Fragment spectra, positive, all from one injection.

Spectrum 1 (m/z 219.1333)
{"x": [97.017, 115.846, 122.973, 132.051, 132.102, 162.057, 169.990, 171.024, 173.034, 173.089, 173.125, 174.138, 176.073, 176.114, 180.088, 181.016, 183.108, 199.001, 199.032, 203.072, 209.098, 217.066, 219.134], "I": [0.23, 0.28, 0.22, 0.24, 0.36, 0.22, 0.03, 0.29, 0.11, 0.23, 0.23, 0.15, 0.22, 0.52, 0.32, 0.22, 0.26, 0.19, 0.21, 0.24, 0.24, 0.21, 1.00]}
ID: Ion formula probably C9H19N2O4+. A better scan would help confirm this. Observed at 0.4 min.

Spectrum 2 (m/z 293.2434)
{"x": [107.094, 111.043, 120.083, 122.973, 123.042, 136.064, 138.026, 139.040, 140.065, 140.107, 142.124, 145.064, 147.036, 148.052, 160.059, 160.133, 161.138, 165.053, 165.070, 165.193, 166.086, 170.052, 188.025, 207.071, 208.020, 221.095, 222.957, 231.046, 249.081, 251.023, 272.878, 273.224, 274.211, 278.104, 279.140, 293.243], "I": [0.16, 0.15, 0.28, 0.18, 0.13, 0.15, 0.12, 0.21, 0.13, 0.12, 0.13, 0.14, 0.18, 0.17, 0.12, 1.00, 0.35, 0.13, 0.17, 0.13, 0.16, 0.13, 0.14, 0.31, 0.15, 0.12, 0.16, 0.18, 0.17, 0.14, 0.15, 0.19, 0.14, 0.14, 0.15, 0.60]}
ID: Tentatively Edetol, CC(O)CN(CCN(CC(C)O)CC(C)O)CC(C)O (C14H32N2O4, [M+H]+). Much of the strong signal is not assigned to this ion. Observed at 1.6 min.

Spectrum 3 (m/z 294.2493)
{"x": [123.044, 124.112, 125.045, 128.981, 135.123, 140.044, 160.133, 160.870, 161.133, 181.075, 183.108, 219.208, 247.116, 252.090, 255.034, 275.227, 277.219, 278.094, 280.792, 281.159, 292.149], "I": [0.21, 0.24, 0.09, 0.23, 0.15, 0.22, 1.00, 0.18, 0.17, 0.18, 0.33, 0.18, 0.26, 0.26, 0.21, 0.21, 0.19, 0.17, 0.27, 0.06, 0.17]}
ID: Ion formula probably C14H33N2O4+. The selected precursor is its M+1 isotope peak. Observed at 1.6 min.

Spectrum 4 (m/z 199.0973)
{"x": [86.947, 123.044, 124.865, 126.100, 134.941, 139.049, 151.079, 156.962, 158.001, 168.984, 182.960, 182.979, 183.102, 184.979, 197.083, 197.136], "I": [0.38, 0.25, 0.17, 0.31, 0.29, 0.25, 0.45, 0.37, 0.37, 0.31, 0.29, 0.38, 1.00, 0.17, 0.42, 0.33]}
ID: Ion formula probably C10H15O4+. A better scan would help confirm this. Much of the strong signal is not assigned to this ion. Observed at 1.9 min.

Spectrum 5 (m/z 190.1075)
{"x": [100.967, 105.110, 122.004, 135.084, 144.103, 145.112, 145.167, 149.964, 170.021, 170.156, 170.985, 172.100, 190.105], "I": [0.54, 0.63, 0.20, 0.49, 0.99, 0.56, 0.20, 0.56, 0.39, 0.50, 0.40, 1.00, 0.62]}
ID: Ion formula probably C8H16NO4+. Much of the strong signal is not assigned to this ion. Observed at 2.0 min.

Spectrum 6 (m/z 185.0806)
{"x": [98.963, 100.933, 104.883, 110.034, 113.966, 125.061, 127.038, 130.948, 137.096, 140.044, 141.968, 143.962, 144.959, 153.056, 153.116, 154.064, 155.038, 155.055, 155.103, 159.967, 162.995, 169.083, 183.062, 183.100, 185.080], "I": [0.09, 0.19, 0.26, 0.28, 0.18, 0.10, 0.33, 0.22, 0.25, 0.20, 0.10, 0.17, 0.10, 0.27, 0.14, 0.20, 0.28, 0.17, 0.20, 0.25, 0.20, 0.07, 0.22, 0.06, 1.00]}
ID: Composition C9H13O4+; not identified further. A better scan would help confirm this. Much of the strong signal is not assigned to this ion. Observed at 2.1 min.

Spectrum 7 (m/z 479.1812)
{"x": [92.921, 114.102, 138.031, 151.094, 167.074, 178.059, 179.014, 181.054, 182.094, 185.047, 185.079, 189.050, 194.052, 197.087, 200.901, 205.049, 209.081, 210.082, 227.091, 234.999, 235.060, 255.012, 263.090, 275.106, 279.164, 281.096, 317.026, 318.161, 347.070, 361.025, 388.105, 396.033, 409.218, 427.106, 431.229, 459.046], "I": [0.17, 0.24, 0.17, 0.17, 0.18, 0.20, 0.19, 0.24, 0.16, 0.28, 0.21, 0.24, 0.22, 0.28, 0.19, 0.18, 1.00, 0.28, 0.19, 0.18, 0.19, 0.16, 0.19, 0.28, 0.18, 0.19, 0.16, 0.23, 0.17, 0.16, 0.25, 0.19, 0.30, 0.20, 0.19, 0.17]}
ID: Ion formula probably C20H31O13+. A better scan would help confirm this. Much of the strong signal is not assigned to this ion. Observed at 2.1 min.

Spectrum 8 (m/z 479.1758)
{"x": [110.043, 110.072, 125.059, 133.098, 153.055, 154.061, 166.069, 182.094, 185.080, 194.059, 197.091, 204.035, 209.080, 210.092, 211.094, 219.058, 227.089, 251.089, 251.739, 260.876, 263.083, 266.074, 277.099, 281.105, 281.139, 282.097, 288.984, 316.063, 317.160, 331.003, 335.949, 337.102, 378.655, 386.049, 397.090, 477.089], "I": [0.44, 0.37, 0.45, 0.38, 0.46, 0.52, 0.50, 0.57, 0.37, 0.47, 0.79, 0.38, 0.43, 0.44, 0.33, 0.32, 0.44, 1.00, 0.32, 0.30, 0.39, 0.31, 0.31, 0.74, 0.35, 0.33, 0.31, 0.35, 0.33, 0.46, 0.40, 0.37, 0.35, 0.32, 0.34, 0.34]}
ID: Ion formula probably C20H31O13+. A better scan would help confirm this. Much of the strong signal is not assigned to this ion. Observed at 2.2 min.

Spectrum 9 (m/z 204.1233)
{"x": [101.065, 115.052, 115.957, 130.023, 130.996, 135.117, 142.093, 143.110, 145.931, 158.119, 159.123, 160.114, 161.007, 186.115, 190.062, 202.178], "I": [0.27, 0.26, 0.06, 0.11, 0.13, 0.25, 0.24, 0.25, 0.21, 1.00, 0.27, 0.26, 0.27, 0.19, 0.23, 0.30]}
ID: Ion formula probably C9H18NO4+. A better scan would help confirm this. Much of the strong signal is not assigned to this ion. Observed at 2.7 min.

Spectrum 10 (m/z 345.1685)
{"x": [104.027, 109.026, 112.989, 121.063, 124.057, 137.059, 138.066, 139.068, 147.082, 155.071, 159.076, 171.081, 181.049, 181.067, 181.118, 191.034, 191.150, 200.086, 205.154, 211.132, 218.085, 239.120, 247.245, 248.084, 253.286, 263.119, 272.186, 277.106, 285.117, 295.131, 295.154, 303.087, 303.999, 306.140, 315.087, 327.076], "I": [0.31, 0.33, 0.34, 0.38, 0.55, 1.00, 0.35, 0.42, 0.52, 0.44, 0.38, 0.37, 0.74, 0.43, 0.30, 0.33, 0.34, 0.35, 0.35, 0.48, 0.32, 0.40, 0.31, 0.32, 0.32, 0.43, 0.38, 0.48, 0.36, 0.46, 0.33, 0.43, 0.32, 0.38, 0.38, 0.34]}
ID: Ion formula probably C20H25O5+. Much of the strong signal is not assigned to this ion. Observed at 3.0 min.

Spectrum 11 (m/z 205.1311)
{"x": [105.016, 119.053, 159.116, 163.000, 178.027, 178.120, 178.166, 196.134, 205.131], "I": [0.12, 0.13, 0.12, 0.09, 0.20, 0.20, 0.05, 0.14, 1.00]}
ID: Composition C10H18N2NaO+; not identified further. Another ion of the same compound would help confirm this. Observed at 3.4 min.

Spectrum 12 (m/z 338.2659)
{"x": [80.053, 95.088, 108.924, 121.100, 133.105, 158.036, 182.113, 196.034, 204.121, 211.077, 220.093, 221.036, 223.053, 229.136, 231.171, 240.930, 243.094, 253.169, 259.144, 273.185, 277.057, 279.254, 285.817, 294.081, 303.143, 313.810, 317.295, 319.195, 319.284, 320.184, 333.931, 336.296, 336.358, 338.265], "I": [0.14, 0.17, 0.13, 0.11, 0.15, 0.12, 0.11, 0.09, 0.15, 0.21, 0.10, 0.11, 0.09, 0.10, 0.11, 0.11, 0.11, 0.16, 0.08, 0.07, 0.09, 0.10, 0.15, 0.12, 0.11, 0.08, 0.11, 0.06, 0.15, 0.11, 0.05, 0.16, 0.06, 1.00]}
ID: Ion formula probably C18H37NNaO3+. Another ion of the same compound would help confirm this. Much of the strong signal is not assigned to this ion. Observed at 4.9 min.

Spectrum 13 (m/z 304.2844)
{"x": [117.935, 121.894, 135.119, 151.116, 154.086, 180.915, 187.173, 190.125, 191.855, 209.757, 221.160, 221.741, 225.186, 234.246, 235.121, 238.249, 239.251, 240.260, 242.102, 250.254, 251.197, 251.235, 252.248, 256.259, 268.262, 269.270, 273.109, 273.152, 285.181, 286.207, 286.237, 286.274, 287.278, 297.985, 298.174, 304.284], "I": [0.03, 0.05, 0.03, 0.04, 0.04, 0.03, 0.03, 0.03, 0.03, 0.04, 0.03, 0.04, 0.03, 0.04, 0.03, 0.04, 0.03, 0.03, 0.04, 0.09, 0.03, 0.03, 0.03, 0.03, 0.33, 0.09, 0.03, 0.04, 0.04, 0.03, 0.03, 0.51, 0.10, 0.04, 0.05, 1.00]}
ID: Ion formula probably C17H38NO3+. Observed at 5.0 min.
Peaks: 250.254 = C17H32N+ (3 H2O lost); 251.235 = C17H31O+ (2 H2O + NH3 lost); 268.262 = C17H34NO+ (2 H2O lost); 286.274 = C17H36NO2+ (H2O lost); 304.284 = precursor

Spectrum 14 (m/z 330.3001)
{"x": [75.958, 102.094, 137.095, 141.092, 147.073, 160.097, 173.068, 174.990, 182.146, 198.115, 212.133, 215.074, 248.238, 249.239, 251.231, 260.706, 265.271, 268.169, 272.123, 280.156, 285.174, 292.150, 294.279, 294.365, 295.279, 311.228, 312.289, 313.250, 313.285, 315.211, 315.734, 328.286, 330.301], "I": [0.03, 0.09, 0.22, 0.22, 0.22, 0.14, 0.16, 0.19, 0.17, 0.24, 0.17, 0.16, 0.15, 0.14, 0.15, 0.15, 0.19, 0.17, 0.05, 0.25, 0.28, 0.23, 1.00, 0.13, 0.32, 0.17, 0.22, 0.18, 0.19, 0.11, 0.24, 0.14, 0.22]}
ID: Ion formula probably C19H40NO3+. Much of the strong signal is not assigned to this ion. Observed at 5.0 min.

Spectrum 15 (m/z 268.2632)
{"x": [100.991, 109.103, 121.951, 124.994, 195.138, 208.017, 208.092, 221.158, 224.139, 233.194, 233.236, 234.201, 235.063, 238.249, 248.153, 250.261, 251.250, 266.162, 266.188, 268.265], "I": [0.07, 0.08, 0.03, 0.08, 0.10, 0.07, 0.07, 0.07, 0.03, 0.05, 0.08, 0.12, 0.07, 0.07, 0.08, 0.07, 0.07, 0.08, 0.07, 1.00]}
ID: Ion formula probably C17H34NO+. Another ion of the same compound would help confirm this. Observed at 5.2 min.

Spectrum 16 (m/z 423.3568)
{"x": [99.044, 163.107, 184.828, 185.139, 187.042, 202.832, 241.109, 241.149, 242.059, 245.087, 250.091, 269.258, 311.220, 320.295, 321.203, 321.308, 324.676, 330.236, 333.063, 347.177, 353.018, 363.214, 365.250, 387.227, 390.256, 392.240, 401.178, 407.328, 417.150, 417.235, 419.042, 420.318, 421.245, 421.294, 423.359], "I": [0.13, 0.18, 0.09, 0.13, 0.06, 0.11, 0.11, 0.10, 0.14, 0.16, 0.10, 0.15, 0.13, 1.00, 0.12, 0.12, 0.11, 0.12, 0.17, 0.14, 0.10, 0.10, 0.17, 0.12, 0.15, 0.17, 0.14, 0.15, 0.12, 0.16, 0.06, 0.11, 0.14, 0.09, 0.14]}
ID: Ion formula probably C25H47N2O3+. Much of the strong signal is not assigned to this ion. Observed at 5.7 min.

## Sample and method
Sample origin: Homo sapiens
MS platform: maXis
Study design: Skin swabs from many body sites of two healthy volunteers were analysed by LC-MS/MS to map the molecular composition of the skin surface in 3D. Beauty products used by the subjects and blanks are also included.
Extract: ethanol-water (1:1)
Clinical group: healthy
Method: electrospray ionization (positive), C18 reverse phase, maXis Impact
Material: skin swab
Data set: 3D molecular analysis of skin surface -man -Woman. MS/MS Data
